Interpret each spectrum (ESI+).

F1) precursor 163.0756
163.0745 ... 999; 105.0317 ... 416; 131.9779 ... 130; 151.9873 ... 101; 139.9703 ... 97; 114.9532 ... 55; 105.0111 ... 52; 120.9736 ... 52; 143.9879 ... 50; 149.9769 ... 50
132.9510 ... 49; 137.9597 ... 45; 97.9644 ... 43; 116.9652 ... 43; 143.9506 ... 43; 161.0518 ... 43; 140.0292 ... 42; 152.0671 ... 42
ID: Composition C10H11O2+; not identified further. This scan alone may not settle the call. Observed at 11.2 min.

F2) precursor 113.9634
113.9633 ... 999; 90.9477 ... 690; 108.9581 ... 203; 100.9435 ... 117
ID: Likely iron adduct ion: FeC2H4NO+. This scan alone may not settle the call. Observed at 11.1 min.

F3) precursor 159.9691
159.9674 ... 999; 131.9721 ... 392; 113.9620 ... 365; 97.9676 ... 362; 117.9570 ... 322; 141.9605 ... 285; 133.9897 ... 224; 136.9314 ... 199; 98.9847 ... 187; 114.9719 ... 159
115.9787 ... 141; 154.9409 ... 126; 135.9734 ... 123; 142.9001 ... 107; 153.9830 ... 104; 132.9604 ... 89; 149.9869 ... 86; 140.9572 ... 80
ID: Reads as inorganic or metal-containing ion. Observed at 11.1 min.

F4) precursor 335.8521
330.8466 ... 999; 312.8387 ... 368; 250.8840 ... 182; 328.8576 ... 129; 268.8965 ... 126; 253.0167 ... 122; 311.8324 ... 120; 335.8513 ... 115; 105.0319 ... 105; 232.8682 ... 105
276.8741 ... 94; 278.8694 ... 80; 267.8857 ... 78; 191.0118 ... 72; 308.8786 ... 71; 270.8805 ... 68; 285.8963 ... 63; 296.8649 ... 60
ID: Reads as inorganic or metal-containing ion. Observed at 11.3 min.

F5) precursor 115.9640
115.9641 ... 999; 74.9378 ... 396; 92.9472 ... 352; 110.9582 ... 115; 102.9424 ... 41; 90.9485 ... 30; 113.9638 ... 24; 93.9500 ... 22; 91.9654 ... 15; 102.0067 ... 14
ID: Reads as inorganic or metal-containing ion. Observed at 11.1 min.

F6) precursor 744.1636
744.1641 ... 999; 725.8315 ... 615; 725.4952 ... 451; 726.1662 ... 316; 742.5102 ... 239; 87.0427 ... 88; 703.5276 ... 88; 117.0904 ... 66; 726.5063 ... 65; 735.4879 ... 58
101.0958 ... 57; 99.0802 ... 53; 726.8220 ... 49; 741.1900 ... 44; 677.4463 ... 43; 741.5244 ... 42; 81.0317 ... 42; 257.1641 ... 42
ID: By mass alone: 101.0958 C6H13O+, 99.0802 C6H11O+. Observed at 11.0 min.

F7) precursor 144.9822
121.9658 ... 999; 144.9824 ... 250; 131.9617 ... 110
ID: Reads as inorganic or metal-containing ion. Observed at 11.0 min.

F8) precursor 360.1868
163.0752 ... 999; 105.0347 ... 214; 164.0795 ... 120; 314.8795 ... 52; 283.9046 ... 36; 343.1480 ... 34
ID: Best ion formula, uncertain: C13H30NO10+. The call may need more than this one scan. Observed at 11.6 min.
Peaks: 163.0752 C10H11O2+

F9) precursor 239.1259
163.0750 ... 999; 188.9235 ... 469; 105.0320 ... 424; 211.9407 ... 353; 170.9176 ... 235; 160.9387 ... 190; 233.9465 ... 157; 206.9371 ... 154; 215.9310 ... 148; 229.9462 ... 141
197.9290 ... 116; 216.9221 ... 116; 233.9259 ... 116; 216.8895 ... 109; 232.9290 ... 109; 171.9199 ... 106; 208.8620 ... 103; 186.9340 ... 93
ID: Best ion formula, uncertain: C11H20NaO4+. This scan alone may not settle the call. Much of the strong signal is not assigned to this ion. Observed at 11.3 min.

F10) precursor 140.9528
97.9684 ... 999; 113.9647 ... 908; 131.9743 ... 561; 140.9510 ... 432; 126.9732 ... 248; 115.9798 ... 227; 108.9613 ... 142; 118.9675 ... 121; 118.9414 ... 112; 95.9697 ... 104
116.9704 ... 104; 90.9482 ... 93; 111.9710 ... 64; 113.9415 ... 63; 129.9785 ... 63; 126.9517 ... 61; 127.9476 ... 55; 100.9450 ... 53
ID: Reads as inorganic or metal-containing ion. Observed at 11.2 min.

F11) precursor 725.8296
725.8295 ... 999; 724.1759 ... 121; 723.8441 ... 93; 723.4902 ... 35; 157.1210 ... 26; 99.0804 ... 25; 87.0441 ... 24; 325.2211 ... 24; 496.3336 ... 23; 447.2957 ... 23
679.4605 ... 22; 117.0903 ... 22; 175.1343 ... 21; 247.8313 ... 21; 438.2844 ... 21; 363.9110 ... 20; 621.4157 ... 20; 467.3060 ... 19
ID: By mass alone: 99.0804 C6H11O+, 87.0441 C4H7O2+. Observed at 10.8 min.

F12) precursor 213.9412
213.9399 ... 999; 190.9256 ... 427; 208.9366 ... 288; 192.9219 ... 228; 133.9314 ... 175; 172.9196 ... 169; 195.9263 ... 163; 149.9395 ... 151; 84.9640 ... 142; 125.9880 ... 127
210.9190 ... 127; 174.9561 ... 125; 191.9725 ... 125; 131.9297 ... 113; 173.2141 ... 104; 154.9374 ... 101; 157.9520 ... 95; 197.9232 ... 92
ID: Reads as inorganic or metal-containing ion. Observed at 11.1 min.

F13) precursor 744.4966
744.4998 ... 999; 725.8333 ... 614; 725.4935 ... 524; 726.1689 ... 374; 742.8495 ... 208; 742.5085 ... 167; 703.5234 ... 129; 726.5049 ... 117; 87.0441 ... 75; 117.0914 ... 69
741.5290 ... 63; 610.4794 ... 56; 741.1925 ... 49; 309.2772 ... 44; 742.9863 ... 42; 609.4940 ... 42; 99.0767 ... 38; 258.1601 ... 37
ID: By mass alone: 117.0914 C6H13O2+, 87.0441 C4H7O2+. Observed at 10.9 min.

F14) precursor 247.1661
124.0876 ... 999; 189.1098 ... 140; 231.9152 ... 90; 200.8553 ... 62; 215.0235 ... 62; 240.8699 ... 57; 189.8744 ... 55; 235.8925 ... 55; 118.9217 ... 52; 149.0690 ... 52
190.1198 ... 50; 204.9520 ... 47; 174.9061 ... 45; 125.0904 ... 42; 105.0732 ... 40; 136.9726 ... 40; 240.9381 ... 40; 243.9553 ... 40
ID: Composition C12H19N6+; not identified further. This scan alone may not settle the call. Observed at 11.1 min.
Peaks: 124.0876 C6H10N3+

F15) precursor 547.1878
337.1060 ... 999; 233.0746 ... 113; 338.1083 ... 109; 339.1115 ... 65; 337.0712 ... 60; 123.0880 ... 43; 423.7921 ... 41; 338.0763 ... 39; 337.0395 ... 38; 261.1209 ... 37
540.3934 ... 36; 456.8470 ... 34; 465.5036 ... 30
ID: Best ion formula, uncertain: C30H31N2O6S+. This scan alone may not settle the call. Observed at 11.6 min.
Peaks: 233.0746 C12H13N2OS+; 337.0712 C19H13O6+; 337.1060 C24H17S+

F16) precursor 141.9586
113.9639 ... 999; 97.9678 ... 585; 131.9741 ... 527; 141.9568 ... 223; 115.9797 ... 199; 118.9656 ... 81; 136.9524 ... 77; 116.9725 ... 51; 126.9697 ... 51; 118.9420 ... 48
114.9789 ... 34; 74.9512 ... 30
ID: Reads as inorganic or metal-containing ion. Observed at 11.2 min.

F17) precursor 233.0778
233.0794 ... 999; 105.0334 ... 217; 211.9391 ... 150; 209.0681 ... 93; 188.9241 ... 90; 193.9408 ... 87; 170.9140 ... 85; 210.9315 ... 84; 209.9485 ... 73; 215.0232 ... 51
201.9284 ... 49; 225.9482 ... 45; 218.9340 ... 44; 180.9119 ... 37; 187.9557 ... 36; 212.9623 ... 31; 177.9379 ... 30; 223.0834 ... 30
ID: Best ion formula, uncertain: C11H14NaO4+. Another ion of the same compound would help confirm this. Observed at 11.3 min.

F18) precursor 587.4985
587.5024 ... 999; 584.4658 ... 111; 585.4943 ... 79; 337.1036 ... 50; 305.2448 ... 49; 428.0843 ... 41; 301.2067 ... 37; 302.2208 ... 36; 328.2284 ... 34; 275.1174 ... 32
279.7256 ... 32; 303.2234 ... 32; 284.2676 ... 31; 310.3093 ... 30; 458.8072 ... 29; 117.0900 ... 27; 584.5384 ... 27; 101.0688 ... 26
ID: Best ion formula, uncertain: C36H68NaO4+. Another ion of the same compound would help confirm this. Observed at 10.9 min.

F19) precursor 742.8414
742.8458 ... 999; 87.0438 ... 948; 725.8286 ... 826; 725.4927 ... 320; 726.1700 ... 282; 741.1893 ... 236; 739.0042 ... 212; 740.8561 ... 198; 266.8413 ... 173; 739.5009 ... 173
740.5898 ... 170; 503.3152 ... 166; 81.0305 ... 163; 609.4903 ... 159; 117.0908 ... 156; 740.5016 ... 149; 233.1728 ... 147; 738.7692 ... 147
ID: By mass alone: 117.0908 C6H13O2+, 87.0438 C4H7O2+. Observed at 11.0 min.

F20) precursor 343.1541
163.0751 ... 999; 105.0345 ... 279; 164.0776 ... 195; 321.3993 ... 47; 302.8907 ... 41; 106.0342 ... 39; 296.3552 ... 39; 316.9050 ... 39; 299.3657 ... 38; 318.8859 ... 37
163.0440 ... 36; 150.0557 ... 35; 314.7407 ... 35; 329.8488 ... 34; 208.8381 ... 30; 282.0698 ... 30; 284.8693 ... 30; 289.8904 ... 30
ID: [M+H]+ of C20H22O5; probably Di(propylene glycol) dibenzoate, CC(COCC(C)OC(=O)c1ccccc1)OC(=O)c1ccccc1 or a near isomer. This scan alone may not settle the call. Observed at 11.3 min.
Peaks: 105.0345 C7H5O+; 163.0751 C10H11O2+
Structure candidates for C20H22O5 [M+H]+, most likely first: 0.47 Di(propylene glycol) dibenzoate, CC(COCC(C)OC(=O)c1ccccc1)OC(=O)c1ccccc1; 0.07 2-(2-benzoyloxypropoxy)propyl benzoate, CC(COC(=O)c1ccccc1)OCC(C)OC(=O)c1ccccc1; 0.05 3-(3-benzoyloxypropoxy)propyl benzoate, O=C(OCCCOCCCOC(=O)c1ccccc1)c1ccccc1; 0.41 none of these

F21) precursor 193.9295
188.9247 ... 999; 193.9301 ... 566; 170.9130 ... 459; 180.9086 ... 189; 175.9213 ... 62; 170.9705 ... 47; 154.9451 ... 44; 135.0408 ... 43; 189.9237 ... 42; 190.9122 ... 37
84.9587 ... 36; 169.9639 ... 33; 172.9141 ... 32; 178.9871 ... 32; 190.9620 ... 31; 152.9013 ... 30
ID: Reads as inorganic or metal-containing ion. Observed at 11.2 min.

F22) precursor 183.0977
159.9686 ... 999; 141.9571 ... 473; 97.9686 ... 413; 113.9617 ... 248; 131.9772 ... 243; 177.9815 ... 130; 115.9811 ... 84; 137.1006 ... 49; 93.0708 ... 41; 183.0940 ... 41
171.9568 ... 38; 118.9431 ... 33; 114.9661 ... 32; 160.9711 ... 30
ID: Reads as inorganic or metal-containing ion. Observed at 11.6 min.

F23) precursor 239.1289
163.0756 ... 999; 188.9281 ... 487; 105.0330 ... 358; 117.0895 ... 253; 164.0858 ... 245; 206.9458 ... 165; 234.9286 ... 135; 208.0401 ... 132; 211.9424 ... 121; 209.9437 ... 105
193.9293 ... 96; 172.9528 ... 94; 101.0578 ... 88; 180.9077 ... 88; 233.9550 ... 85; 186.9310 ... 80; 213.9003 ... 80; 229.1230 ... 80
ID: Composition C13H19O4+; not identified further. This scan alone may not settle the call. Observed at 11.4 min.

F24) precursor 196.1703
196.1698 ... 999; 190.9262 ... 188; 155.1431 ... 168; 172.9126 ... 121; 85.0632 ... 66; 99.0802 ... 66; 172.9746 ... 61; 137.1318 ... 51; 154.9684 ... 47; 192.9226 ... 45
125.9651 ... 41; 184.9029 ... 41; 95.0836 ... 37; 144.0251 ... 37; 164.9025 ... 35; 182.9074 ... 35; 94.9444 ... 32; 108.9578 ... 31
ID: Composition C12H22NO+; not identified further. This scan alone may not settle the call. Observed at 11.1 min.

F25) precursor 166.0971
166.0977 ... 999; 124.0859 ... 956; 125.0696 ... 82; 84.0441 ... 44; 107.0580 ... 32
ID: Best ion formula, uncertain: C8H12N3O+. This scan alone may not settle the call. Observed at 11.0 min.

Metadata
Source: Homo sapiens
Instrument: maXis
Preparation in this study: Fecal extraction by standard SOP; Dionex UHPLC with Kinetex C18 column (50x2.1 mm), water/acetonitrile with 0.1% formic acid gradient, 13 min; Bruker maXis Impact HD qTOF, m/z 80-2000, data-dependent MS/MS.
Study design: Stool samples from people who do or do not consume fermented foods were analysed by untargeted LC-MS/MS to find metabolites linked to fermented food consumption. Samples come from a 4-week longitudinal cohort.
Material: feces
Study: Danone fermentation study
MassIVE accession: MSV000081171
